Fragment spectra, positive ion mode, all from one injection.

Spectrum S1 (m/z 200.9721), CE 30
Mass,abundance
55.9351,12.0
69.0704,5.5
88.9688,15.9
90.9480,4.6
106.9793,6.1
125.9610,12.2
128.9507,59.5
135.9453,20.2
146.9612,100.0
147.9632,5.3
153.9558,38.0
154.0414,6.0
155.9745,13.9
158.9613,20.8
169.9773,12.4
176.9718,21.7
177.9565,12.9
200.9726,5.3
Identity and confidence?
Reads as inorganic or metal-containing ion. Confidence 0.80. The spectrum may be mixed. RT 6.2 min.

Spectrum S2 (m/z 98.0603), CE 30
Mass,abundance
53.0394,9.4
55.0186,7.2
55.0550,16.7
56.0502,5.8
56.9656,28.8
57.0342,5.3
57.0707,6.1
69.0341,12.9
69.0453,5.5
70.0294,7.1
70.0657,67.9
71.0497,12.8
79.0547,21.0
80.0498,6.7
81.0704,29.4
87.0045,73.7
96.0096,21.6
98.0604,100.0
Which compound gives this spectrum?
The ion is C5H8NO+. Possibly formed in the source. The spectrum may be mixed. RT 6.2 min.

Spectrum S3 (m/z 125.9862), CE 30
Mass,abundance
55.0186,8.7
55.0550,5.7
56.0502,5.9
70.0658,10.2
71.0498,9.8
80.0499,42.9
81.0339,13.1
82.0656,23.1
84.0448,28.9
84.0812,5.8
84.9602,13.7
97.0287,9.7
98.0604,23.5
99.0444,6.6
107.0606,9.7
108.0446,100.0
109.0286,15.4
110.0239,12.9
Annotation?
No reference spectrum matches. No confident formula. The spectrum may be mixed. RT 6.2 min.

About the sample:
Species: Mus musculus
Acquired on: Thermo Q Exactive Orbitrap
Treatment: unilateral ischemia-reperfusion (UIR)
Time: day 21 after surgery
Material: kidney
Method: positive mode
Strain: C57BL/6
Sample: surgery: UIR
Title: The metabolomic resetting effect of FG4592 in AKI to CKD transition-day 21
